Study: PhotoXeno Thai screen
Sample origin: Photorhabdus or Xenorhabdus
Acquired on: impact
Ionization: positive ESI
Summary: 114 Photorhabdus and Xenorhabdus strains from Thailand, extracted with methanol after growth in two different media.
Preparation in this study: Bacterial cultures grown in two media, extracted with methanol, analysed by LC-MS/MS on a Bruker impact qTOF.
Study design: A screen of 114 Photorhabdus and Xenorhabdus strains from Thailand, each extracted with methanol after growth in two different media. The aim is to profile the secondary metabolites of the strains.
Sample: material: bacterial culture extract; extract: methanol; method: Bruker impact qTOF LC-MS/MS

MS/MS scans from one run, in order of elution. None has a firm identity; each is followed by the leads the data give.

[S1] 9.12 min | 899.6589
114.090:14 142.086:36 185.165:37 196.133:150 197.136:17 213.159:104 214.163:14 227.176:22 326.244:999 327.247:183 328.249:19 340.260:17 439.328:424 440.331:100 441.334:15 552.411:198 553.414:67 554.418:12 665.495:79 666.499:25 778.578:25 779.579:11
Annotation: Tentatively CNC(C(=O)NC(C(=O)N(C)C(C(=O)N(C)C(C(=O)N(C)C(C(=O)N(C)C(C(=O)N(C)C(C(=O)NCCc1ccccc1)C(C)C)C(C)C)C(C)C)C(C)C)C(C)C)C(C)C)C(C)C or a related isomer (C49H86N8O7, [M+H]+). Estimated probability 0.64.
Peak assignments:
  213.159: C11H21N2O2+
  196.133: C11H18NO2+
Chance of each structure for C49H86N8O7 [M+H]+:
  CNC(C(=O)NC(C(=O)N(C)C(C(=O)N(C)C(C(=O)N(C)C(C(=O)N(C)C(C(=O)N(C)C(C(=O)NCCc1ccccc1)C(C)C)C(C)C)C(C)C)C(C)C)C(C)C)C(C)C)C(C)C: 0.64
  other: 0.36

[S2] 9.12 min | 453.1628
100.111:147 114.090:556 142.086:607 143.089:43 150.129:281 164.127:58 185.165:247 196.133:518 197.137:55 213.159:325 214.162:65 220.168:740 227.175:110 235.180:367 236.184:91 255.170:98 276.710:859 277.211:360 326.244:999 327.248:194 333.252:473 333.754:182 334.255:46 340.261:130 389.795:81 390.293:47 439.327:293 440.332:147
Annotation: Small ions: 164.127 C7H18NO3+, 100.111 C6H14N+. No confident formula. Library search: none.

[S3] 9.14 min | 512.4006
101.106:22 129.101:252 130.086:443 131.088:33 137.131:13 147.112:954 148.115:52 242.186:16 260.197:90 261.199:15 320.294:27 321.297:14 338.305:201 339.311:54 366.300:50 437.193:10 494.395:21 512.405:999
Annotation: Likely formula C28H53N3O5 ([M+H]+, ion C28H54N3O5+). Estimated probability 0.83.
Peak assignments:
  512.405: precursor
  366.300: C22H40NO3+ (loss of C6H14N2O2)
  338.305: C21H40NO2+ (loss of C7H14N2O3)
  147.112: C6H15N2O2+
  130.086: C6H12NO2+

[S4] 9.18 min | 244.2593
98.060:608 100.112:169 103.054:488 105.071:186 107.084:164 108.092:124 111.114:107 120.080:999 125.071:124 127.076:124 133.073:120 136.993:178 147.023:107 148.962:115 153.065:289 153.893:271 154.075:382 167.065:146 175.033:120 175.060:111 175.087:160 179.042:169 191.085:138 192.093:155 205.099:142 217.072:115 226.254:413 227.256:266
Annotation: Ion formula probably C15H34NO+. A better scan would help confirm this. Some main peaks are unassigned, so the spectrum may be mixed.

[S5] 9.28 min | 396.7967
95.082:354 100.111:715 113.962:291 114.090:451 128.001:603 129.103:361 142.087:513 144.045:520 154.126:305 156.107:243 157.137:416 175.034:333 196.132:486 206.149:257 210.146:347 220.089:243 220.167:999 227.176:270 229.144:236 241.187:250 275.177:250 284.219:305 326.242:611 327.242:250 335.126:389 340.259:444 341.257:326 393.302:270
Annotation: Small ions: 142.087 C7H12NO2+, 100.111 C6H14N+. No confident formula. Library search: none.

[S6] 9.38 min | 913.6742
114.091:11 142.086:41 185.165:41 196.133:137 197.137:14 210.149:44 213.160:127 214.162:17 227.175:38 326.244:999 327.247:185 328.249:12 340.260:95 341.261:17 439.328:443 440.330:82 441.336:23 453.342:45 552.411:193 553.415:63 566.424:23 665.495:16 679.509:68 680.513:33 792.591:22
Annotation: Ion formula probably C50H89N8O7+. A better scan would help confirm this. Estimated probability 0.68.
Peak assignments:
  213.160: C11H21N2O2+
  210.149: C12H20NO2+
  196.133: C11H18NO2+
  185.165: C10H21N2O+
  142.086: C7H12NO2+
Chance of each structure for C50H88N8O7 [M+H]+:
  CC(C)C(NC(=O)C(C(C)C)N(C)C)C(=O)N(C)C(C(=O)N(C)C(C(=O)N(C)C(C(=O)N(C)C(C(=O)N(C)C(C(=O)NCCc1ccccc1)C(C)C)C(C)C)C(C)C)C(C)C)C(C)C (in silico): 0.08
  CNC(CC(C)C)C(=O)N(C)C(C(=O)NC(C(=O)N(C)C(C(=O)N(C)C(C(=O)N(C)C(C(=O)N(C)C(C(=O)NCCc1ccccc1)C(C)C)C(C)C)C(C)C)C(C)C)C(C)C)C(C)C: 0.04
  other: 0.88

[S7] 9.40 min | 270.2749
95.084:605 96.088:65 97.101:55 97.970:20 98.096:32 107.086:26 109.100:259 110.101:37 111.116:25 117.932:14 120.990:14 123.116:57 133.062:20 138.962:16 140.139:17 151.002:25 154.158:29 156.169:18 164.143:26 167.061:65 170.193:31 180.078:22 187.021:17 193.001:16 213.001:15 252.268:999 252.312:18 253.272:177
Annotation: Ion formula probably C17H36NO+. A better scan would help confirm this. Estimated probability 0.73.
Peak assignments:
  252.268: C17H34N+ (loss of H2O)
  123.116: C9H15+ (loss of C8H21NO)
  109.100: C8H13+ (loss of C9H23NO)
  97.101: C7H13+ (loss of C10H23NO)
  95.084: C7H11+ (loss of C10H25NO)

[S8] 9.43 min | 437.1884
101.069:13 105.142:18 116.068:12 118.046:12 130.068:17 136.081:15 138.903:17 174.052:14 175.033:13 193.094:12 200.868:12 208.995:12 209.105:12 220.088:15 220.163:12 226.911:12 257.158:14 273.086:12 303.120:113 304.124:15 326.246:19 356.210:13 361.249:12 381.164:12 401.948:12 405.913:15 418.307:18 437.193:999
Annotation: Ion formula C24H30NaO6+; adduct and structure open. A better scan would help confirm this.

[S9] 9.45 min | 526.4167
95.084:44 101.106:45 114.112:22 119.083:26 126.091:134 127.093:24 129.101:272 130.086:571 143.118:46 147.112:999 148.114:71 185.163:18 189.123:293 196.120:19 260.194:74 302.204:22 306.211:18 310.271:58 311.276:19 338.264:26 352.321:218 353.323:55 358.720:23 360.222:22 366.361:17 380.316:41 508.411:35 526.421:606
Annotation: Ion formula probably C29H56N3O5+. Estimated probability 0.75.
Peak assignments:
  526.421: precursor
  380.316: C23H42NO3+ (loss of C6H14N2O2)
  352.321: C22H42NO2+ (loss of C7H14N2O3)
  310.271: C19H36NO2+
  260.194: C12H26N3O3+
  189.123: C8H17N2O3+
  147.112: C6H15N2O2+
  143.118: C7H15N2O+
  130.086: C6H12NO2+
  126.091: C7H12NO+
  101.106: C5H13N2+
  95.084: C7H11+

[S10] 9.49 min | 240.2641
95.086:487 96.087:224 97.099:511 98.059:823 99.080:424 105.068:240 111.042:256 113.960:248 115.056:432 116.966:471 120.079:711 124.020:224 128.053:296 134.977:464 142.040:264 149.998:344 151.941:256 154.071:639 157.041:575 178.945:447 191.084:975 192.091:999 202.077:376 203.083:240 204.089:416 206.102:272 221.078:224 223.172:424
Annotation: Small ions: 97.099 C7H13+. No confident formula. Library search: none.

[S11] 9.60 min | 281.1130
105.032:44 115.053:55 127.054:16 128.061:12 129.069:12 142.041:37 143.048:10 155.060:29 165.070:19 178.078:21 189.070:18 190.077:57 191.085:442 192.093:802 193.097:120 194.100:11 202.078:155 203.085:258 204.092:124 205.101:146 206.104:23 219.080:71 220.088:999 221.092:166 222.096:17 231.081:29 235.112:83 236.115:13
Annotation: Likely xenofuranone, COC1=C(c2ccccc2)C(Cc2ccccc2)OC1=O (C18H16O3, [M+H]+). A better scan would help confirm this. Estimated probability 0.73.
Peak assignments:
  235.112: C17H15O+ (loss of CH2O2)
  219.080: C16H11O+ (loss of C2H6O2)
  205.101: C16H13+ (loss of C2H4O3)
  203.085: C16H11+ (loss of C2H6O3)
  191.085: C15H11+ (loss of C3H6O3)
  115.053: C9H7+ (loss of C9H10O3)
  105.032: C7H5O+ (loss of C11H12O2)
Chance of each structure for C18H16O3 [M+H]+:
  xenofuranone, COC1=C(c2ccccc2)C(Cc2ccccc2)OC1=O: 0.73
  2-methoxy-5,5-diphenylpenta-2,4-dienoic acid, COC(=CC=C(c1ccccc1)c1ccccc1)C(=O)O: 0.03
  other: 0.24

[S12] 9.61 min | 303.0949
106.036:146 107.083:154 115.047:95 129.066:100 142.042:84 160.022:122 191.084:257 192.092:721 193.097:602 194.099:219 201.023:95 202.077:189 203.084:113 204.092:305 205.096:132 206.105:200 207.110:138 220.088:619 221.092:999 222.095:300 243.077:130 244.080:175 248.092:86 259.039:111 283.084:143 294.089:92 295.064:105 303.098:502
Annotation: Precursor loses C2H4O2 to 243.077. No confident formula. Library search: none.

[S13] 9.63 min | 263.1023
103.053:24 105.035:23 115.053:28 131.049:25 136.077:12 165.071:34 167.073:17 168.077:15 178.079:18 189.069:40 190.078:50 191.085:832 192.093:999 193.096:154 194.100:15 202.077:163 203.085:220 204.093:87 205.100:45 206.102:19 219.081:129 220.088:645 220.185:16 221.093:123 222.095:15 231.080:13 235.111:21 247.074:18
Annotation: Candidate ion formulas, none certain: C18H15O2+ (score 0.22, explains 92%); C16H16NaO2+ (score 0.10, explains 96%). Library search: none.

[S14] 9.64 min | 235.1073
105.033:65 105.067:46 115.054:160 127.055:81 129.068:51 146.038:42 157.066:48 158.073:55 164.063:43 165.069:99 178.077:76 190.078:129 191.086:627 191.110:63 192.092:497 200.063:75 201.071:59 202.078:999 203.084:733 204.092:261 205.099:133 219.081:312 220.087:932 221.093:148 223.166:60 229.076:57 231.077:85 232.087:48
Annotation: Ion formula C17H15O+; adduct and structure open. A better scan would help confirm this. Estimated probability 0.93.
Peak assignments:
  219.081: C16H11O+ (loss of CH4)
  205.099: C16H13+ (loss of CH2O)
  203.084: C16H11+ (loss of CH4O)
  191.086: C15H11+ (loss of C2H4O)
  165.069: C13H9+ (loss of C4H6O)
  157.066: C11H9O+ (loss of C6H6)
  129.068: C10H9+ (loss of C7H6O)
  127.055: C10H7+ (loss of C7H8O)
  115.054: C9H7+ (loss of C8H8O)
  105.033: C7H5O+ (loss of C10H10)

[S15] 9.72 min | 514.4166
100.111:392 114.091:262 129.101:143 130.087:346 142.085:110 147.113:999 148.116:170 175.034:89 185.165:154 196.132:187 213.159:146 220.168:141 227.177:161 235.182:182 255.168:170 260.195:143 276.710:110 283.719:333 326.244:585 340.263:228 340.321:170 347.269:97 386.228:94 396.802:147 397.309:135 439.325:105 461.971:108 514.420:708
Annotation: Likely formula C28H55N3O5 ([M+H]+, ion C28H56N3O5+). A better scan would help confirm this. Estimated probability 0.90.
Peak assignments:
  514.420: precursor
  340.321: C21H42NO2+ (loss of C7H14N2O3)
  326.244: C17H32N3O3+ (loss of C11H24O2)
  260.195: C12H26N3O3+
  255.168: C13H23N2O3+
  227.177: C17H23+
  220.168: C14H22NO+
  213.159: C11H21N2O2+
  196.132: C11H18NO2+
  185.165: C10H21N2O+
  175.034: C5H7N2O5+
  147.113: C6H15N2O2+
  142.085: C7H12NO2+
  130.087: C6H12NO2+
  114.091: C6H12NO+
  100.111: C6H14N+
Chance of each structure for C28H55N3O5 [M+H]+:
  CCCCCCCCCCCCCC(O)CC(=O)NC(C(=O)NC(CCCCN)C(=O)O)C(C)CC (in silico): 0.08
  CCCCCCCCCCCCCC(O)CC(=O)NC(CC(C)C)C(=O)NC(CCCCN)C(=O)O (in silico): 0.03
  other: 0.89

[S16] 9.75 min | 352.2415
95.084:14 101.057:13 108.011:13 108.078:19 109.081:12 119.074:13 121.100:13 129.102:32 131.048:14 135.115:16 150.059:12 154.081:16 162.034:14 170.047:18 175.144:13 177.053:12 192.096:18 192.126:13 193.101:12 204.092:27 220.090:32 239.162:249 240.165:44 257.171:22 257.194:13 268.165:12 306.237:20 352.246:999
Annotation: Ion formula probably C18H35NNaO4+. Another ion of the same compound would help confirm this. Estimated probability 0.68.
Peak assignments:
  352.246: precursor
  306.237: C17H33NNaO2+ (loss of CH2O2)
  154.081: C6H13NNaO2+ (loss of C12H22O2)
  131.048: C9H7O+
  121.100: C9H13+

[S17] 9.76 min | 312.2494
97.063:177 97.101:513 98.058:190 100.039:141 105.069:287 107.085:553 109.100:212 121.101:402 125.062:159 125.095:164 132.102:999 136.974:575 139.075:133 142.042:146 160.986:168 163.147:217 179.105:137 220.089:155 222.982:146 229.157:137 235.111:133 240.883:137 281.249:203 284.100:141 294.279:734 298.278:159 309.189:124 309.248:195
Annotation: Ion formula probably C18H34NO3+. A better scan would help confirm this.

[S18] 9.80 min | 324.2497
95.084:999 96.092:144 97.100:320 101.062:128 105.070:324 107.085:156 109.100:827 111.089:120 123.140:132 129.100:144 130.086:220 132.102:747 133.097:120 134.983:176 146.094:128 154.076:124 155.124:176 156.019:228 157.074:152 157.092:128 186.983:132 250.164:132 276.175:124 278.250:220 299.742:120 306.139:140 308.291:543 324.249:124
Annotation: Ion formula probably C19H34NO3+. Estimated probability 0.56.
Peak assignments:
  324.249: precursor
  146.094: C10H12N+ (loss of C9H22O3)
  132.102: C6H14NO2+ (loss of C13H20O)
  130.086: C6H12NO2+ (loss of C13H22O)
  109.100: C8H13+
  107.085: C8H11+
  105.070: C8H9+
  97.100: C7H13+
  95.084: C7H11+

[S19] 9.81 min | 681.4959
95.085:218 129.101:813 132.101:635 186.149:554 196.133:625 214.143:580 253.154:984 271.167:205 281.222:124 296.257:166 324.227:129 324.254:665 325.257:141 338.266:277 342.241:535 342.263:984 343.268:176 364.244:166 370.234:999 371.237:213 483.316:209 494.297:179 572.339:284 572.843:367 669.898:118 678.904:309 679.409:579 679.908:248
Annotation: Likely formula C18H35NO4 ([2M+Na]+, ion C36H70N2NaO8+). Another ion of the same compound would help confirm this. Estimated probability 0.70.
Peak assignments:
  324.254: C19H34NO3+
  214.143: C11H20NO3+
  196.133: C11H18NO2+
  186.149: C10H20NO2+
  132.101: C6H14NO2+
  95.085: C7H11+
